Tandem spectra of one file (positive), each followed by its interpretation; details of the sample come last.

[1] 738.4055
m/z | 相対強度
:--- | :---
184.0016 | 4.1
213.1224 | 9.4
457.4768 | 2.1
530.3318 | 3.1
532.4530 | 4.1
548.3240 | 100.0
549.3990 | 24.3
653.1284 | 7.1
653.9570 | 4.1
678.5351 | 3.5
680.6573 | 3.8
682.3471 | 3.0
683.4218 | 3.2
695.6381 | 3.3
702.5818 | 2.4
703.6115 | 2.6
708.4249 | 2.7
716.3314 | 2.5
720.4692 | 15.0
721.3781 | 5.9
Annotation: Formula candidates: C38H61ClN3O9+ 0.10. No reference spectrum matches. Retention 1748 s.

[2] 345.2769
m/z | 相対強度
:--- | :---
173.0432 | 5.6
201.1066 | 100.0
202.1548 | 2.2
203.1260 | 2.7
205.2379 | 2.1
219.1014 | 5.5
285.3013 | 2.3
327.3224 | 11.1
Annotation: The ion is C23H37O2+. This scan alone may not settle the call. Some main peaks are unassigned, so the spectrum may be mixed. Retention 1754 s.

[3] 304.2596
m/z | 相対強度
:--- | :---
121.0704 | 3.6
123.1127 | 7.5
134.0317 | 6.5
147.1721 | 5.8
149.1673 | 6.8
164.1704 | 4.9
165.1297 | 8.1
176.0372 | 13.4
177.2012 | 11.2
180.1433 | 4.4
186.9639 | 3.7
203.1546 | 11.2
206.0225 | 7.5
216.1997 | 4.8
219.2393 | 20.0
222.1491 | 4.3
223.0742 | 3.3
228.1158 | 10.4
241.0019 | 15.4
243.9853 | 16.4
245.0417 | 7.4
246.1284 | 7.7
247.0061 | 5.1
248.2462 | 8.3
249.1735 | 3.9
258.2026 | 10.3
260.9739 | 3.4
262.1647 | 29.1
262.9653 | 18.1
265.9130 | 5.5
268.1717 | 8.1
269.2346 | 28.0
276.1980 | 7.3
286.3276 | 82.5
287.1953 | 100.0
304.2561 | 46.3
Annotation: Tentative composition C18H35NNaO+. This ion alone may not settle the call. Some main peaks are unassigned, so the spectrum may be mixed. Retention 1760 s.

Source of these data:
Sample origin: Homo sapiens
Acquired on: LTQ Orbitrap Velos
Sample: material: Calu-3 2B4 cells; time: 7 hours; treatment: MERS-CoV expressing RFP infection; method: lipidomics, positive mode
Study: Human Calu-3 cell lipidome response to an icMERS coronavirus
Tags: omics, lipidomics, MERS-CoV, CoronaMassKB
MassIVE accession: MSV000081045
